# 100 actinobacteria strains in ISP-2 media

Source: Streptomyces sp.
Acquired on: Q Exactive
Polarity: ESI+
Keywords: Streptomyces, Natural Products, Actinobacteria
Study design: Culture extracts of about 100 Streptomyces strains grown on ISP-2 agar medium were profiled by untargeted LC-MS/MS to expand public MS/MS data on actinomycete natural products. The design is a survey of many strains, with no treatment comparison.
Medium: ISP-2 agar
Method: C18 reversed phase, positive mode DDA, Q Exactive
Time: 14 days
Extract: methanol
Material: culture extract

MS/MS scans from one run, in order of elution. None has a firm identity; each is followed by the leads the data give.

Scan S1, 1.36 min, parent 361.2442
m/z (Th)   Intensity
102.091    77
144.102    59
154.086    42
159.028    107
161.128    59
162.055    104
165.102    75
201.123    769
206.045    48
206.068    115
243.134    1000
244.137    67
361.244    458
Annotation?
Likely CC(=O)N(O)CCCCCNC(=O)CCC(=O)N(O)CCCCCN (C16H32N4O5, [M+H]+). Class: Fatty Acyls.
Chance of each structure for C16H32N4O5 [M+H]+: CC(=O)N(O)CCCCCNC(=O)CCC(=O)N(O)CCCCCN, p=0.74; not listed, p=0.26
Annotated peaks: 361.244 C16H33N4O5+ precursor; 243.134 C11H19N2O4+ (*C(=O)CCC(=O)NCCCCCN(O)C(C)=O); 165.102 C9H13N2O+; 162.055 C9H8NO2+; 161.128 C7H17N2O2+; 154.086 C8H12NO2+; 144.102 C7H14NO2+ (*CCCCCN(O)C(C)=O); 102.091 C5H12NO+

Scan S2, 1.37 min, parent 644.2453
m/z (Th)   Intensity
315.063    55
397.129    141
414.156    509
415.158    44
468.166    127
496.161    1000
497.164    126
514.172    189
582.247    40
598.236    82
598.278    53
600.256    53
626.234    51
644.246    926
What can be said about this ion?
No formula scored well. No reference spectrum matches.

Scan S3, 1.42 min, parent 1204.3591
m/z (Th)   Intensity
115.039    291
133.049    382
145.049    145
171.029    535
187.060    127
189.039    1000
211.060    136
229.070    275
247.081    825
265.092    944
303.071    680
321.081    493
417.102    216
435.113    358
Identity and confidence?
By mass alone: 171.029 C7H7O5+, 145.049 C6H9O4+, 133.049 C5H9O4+, 115.039 C5H7O3+. No formula scored well. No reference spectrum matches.

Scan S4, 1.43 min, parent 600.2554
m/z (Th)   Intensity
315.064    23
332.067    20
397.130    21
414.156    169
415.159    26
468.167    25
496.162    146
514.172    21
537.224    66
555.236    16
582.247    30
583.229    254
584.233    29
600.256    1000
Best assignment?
Mass differences fit NH3 to 583.229. No formula scored well. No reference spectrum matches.

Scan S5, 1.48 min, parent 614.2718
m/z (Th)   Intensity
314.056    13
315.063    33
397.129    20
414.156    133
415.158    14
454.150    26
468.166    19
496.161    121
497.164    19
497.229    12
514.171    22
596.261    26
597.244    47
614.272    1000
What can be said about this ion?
Mass differences fit NH3 to 597.244, H2O to 596.261. No formula scored well. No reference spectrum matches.

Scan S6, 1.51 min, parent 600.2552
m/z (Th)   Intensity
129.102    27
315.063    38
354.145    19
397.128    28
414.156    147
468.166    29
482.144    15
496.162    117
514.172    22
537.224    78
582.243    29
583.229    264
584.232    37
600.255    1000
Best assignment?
Mass differences fit NH3 to 583.229. By mass alone: 129.102 C6H13N2O+. Ranked ion formulas (unconfirmed): C31H42N3O5S2+, score 0.23; C31H34N7O6+, score 0.11. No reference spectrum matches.

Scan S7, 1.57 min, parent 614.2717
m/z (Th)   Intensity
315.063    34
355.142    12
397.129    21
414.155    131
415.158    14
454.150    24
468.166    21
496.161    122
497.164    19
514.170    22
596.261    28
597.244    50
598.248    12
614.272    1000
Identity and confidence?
Mass differences fit NH3 to 597.244, H2O to 596.261. No formula scored well. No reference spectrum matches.

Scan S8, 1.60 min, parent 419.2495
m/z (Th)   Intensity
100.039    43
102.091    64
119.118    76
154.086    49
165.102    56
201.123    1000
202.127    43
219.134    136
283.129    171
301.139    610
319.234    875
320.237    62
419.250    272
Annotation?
[M+H]+ of C18H34N4O7; best candidate, uncertain: bisucaberin B, NCCCCCN(O)C(=O)CCC(=O)NCCCCCN(O)C(=O)CCC(=O)O. Class: Fatty Acyls.
Chance of each structure for C18H34N4O7 [M+H]+: bisucaberin B, NCCCCCN(O)C(=O)CCC(=O)NCCCCCN(O)C(=O)CCC(=O)O, p=0.60; not listed, p=0.40
Annotated peaks: 419.250 C18H35N4O7+ precursor; 319.234 C14H31N4O4+; 301.139 C13H21N2O6+; 219.134 C9H19N2O4+; 165.102 C9H13N2O+; 154.086 C8H12NO2+; 119.118 C5H15N2O+; 102.091 C5H12NO+; 100.039 C4H6NO2+

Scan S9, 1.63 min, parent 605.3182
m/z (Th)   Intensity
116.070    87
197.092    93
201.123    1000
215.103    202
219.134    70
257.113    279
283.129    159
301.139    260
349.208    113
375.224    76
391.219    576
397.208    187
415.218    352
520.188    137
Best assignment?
By mass alone: 116.070 C5H10NO2+. Ranked ion formulas (unconfirmed): C30H45N4O9+, score 0.15. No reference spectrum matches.

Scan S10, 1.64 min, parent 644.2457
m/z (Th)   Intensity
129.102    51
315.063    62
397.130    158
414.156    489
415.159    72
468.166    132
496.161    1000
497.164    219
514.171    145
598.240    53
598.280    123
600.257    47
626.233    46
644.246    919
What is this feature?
By mass alone: 129.102 C6H13N2O+. Ranked ion formulas (unconfirmed): C32H34N7O8+, score 0.25. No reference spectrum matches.

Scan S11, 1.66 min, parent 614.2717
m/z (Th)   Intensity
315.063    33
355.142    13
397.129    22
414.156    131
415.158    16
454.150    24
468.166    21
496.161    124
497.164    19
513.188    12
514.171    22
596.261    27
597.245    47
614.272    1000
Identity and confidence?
Mass differences fit NH3 to 597.245, H2O to 596.261. No formula scored well. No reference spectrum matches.

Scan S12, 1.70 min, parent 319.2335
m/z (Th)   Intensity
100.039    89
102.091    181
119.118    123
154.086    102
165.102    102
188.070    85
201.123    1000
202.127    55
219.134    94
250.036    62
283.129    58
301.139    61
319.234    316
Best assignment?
C14H31N4O4+; most likely C14H30N4O4 as [M+H]+. No structure assigned.
Chance of each structure for C14H30N4O4 [M+H]+: NCCCCCN(O)C(=O)CCC(=O)NCCCCCNO (in silico), p=0.15; NCCCCCN(O)C(=O)CCC(=O)N(O)CCCCCN (in silico), p=0.06; not listed, p=0.79
Annotated peaks: 319.234 C14H31N4O4+ precursor; 219.134 C9H19N2O4+; 165.102 C9H13N2O+; 154.086 C8H12NO2+; 119.118 C5H15N2O+; 102.091 C5H12NO+; 100.039 C4H6NO2+

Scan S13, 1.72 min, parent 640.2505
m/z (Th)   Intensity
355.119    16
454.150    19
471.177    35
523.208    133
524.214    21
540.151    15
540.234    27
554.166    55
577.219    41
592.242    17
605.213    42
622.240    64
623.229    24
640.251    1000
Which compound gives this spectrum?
Mass differences fit H2O to 622.240, H2O + NH3 to 605.213. Ranked ion formulas (unconfirmed): C33H42N3O6S2+, score 0.30; C32H38N3O11+, score 0.25. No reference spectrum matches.

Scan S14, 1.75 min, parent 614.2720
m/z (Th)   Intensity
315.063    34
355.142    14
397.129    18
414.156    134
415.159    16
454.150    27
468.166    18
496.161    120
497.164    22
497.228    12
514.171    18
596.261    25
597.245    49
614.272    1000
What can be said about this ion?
Mass differences fit NH3 to 597.245, H2O to 596.261. No formula scored well. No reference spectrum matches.

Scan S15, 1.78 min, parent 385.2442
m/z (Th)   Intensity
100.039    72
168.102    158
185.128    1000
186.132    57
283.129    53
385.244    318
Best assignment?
C18H33N4O5+; most likely C18H32N4O5 as [M+H]+. No structure assigned.
Annotated peaks: 385.244 C18H33N4O5+ precursor; 283.129 C13H19N2O5+; 185.128 C9H17N2O2+; 168.102 C9H14NO2+; 100.039 C4H6NO2+

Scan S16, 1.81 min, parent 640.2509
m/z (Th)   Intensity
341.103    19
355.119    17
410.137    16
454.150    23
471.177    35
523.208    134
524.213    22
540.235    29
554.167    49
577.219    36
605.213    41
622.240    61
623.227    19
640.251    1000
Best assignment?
Mass differences fit H2O to 622.240, H2O + NH3 to 605.213. No formula scored well. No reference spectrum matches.

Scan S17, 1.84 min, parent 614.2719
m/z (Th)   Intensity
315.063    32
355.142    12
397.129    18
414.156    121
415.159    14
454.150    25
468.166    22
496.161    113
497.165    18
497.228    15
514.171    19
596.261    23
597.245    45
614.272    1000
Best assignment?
Mass differences fit NH3 to 597.245, H2O to 596.261. No formula scored well. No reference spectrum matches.

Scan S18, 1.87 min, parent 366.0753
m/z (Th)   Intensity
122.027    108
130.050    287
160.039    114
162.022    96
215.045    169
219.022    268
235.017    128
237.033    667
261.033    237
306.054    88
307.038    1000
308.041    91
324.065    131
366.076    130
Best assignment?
C15H16N3O6S+; most likely C15H15N3O6S as [M+H]+. No structure assigned.
Annotated peaks: 366.076 C15H16N3O6S+ precursor; 324.065 C13H14N3O5S+; 307.038 C13H11N2O5S+; 306.054 C13H12N3O4S+; 261.033 C12H9N2O3S+; 237.033 C10H9N2O3S+; 235.017 C10H7N2O3S+; 219.022 C10H7N2O2S+; 215.045 C11H7N2O3+; 162.022 C5H8NO3S+; 160.039 C9H6NO2+; 130.050 C5H8NO3+; 122.027 C3H8NO2S+

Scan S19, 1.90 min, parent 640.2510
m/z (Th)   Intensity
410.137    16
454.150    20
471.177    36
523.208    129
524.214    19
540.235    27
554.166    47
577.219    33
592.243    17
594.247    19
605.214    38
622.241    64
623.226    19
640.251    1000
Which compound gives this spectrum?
Mass differences fit NH3 to 623.226, H2O to 622.241, H2O + NH3 to 605.214, CH2O2 to 594.247. No formula scored well. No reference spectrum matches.

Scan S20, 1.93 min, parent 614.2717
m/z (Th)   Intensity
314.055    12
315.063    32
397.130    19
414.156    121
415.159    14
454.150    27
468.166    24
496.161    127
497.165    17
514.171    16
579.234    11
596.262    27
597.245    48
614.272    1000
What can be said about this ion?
Mass differences fit NH3 to 597.245, H2O to 596.262. No formula scored well. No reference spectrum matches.

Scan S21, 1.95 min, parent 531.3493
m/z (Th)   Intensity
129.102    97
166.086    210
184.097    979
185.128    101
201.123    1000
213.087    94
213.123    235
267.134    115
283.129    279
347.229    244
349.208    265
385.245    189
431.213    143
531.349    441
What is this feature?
C24H47N6O7+; most likely C24H46N6O7 as [M+H]+. No structure assigned. This scan alone may not settle the call.
Annotated peaks: 531.349 C24H47N6O7+ precursor; 385.245 C18H33N4O5+; 349.208 C14H29N4O6+; 347.229 C15H31N4O5+; 283.129 C13H19N2O5+; 267.134 C13H19N2O4+; 213.123 C10H17N2O3+; 213.087 C9H13N2O4+; 185.128 C9H17N2O2+; 184.097 C9H14NO3+; 166.086 C9H12NO2+; 129.102 C6H13N2O+

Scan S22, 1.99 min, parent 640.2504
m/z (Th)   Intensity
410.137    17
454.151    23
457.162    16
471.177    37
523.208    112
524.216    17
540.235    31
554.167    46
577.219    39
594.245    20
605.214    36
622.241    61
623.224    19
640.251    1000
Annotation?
Mass differences fit NH3 to 623.224, H2O to 622.241, H2O + NH3 to 605.214, CH2O2 to 594.245. Ranked ion formulas (unconfirmed): C33H42N3O6S2+, score 0.18. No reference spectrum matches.

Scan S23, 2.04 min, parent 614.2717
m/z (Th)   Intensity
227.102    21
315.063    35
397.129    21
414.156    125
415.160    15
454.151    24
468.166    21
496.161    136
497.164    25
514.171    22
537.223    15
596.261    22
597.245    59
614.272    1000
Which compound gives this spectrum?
Mass differences fit NH3 to 597.245, H2O to 596.261. No formula scored well. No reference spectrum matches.

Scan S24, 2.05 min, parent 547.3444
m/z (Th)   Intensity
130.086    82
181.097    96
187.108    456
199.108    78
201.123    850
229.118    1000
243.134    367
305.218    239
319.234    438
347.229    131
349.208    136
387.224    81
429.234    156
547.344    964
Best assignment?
Tentatively CC(=O)N(O)CCCCCNC(=O)CCC(=O)N(O)CCCCCNC(=O)CCC(=O)N(O)CCCCN or a related isomer (C24H46N6O8, [M+H]+). Class: Fatty Acyls.
Chance of each structure for C24H46N6O8 [M+H]+: CC(=O)N(O)CCCCN=C(O)CCC(=O)N(O)CCCCCN=C(O)CCC(=O)N(O)CCCCCN, p=0.09; NCCCCCN(O)C(=O)CCC(=O)NCCCCCN(O)C(=O)CCC(=O)NCCCCCN(O)C=O, p=0.06; CC(=O)N(O)CCCCCNC(=O)CCC(=O)N(O)CCCCCNC(=O)CCC(=O)N(O)CCCCN, p=0.03; not listed, p=0.82
Annotated peaks: 547.344 C24H47N6O8+ precursor; 429.234 C19H33N4O7+; 387.224 C17H31N4O6+; 349.208 C14H29N4O6+; 347.229 C15H31N4O5+; 319.234 C14H31N4O4+; 305.218 C13H29N4O4+; 243.134 C11H19N2O4+; 229.118 C10H17N2O4+; 199.108 C9H15N2O3+; 187.108 C8H15N2O3+; 181.097 C9H13N2O2+; 130.086 C6H12NO2+

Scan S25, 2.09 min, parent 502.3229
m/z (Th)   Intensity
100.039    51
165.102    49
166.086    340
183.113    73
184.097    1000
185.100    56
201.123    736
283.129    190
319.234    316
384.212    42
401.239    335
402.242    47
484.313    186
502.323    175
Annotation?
Likely NCCCCCN(O)C(=O)CCC(=O)NCCCCCN(O)C(=O)CCC(=O)NCCCCC=O (C23H43N5O7, [M+H]+). Class: Fatty Acyls.
Chance of each structure for C23H43N5O7 [M+H]+: NCCCCCN(O)C(=O)CCC(=O)NCCCCCN(O)C(=O)CCC(=O)NCCCCC=O, p=0.71; not listed, p=0.29
Annotated peaks: 502.323 C23H44N5O7+ precursor; 484.313 C23H42N5O6+; 401.239 C18H33N4O6+ (*C(=O)CCC(=O)N(O)CCCCCNC(=O)CCC(=O)N(O)CCCCCN); 384.212 C18H30N3O6+ (*C(=O)CCC(=O)NCCCCCN(O)C(=O)CCC(=O)NCCCCC=O); 319.234 C14H31N4O4+ (*N(O)CCCCCNC(=O)CCC(=O)N(O)CCCCCN); 283.129 C13H19N2O5+; 184.097 C9H14NO3+ (*C(=O)CCC(=O)NCCCCC=O); 183.113 C9H15N2O2+; 166.086 C9H12NO2+; 165.102 C9H13N2O+; 100.039 C4H6NO2+

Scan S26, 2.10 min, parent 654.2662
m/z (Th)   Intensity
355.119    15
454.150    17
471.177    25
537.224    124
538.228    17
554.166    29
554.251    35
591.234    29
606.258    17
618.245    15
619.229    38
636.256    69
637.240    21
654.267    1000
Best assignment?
Mass differences fit NH3 to 637.240, H2O to 636.256, H2O + NH3 to 619.229, 2 H2O to 618.245. Ranked ion formulas (unconfirmed): C34H44N3O6S2+, score 0.09. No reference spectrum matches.

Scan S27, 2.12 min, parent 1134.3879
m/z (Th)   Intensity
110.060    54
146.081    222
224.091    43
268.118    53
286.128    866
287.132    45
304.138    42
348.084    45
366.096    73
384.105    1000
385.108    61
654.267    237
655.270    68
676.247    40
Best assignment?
By mass alone: 146.081 C6H12NO3+, 110.060 C6H8NO+. No formula scored well. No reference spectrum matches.

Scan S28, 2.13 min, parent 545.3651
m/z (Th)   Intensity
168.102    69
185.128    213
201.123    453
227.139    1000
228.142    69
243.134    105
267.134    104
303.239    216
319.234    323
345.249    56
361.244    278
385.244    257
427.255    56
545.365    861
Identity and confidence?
Tentatively CC(=O)N(O)CCCCCNC(=O)CCC(=O)NCCCCCNC(=O)CCC(=O)N(O)CCCCCN or a related isomer (C25H48N6O7, [M+H]+). Class: Fatty Acyls.
Chance of each structure for C25H48N6O7 [M+H]+: CC(=O)N(O)CCCCCNC(=O)CCC(=O)N(O)CCCCCNC(=O)CCC(=O)NCCCCCN, p=0.15; CC(=O)NCCCCCNC(=O)CCC(=O)N(O)CCCCCNC(=O)CCC(=O)N(O)CCCCCN, p=0.08; CC(=O)N(O)CCCCCNC(=O)CCC(=O)NCCCCCNC(=O)CCC(=O)N(O)CCCCCN, p=0.05; not listed, p=0.72
Annotated peaks: 545.365 C25H49N6O7+ precursor; 427.255 C20H35N4O6+; 385.244 C18H33N4O5+; 361.244 C16H33N4O5+; 345.249 C16H33N4O4+; 319.234 C14H31N4O4+; 303.239 C14H31N4O3+; 267.134 C13H19N2O4+; 243.134 C11H19N2O4+; 227.139 C11H19N2O3+; 185.128 C9H17N2O2+; 168.102 C9H14NO2+

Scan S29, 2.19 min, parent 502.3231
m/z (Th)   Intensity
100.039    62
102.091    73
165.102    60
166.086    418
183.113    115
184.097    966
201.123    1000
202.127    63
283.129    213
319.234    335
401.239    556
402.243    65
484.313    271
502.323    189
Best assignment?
Likely NCCCCCN(O)C(=O)CCC(=O)NCCCCCN(O)C(=O)CCC(=O)NCCCCC=O (C23H43N5O7, [M+H]+). Class: Fatty Acyls.
Chance of each structure for C23H43N5O7 [M+H]+: NCCCCCN(O)C(=O)CCC(=O)NCCCCCN(O)C(=O)CCC(=O)NCCCCC=O, p=0.71; not listed, p=0.29
Annotated peaks: 502.323 C23H44N5O7+ precursor; 484.313 C23H42N5O6+; 401.239 C18H33N4O6+ (*C(=O)CCC(=O)N(O)CCCCCNC(=O)CCC(=O)N(O)CCCCCN); 319.234 C14H31N4O4+ (*N(O)CCCCCNC(=O)CCC(=O)N(O)CCCCCN); 283.129 C13H19N2O5+; 184.097 C9H14NO3+ (*C(=O)CCC(=O)NCCCCC=O); 183.113 C9H15N2O2+; 166.086 C9H12NO2+; 165.102 C9H13N2O+; 102.091 C5H12NO+ (*NCCCCC=O); 100.039 C4H6NO2+
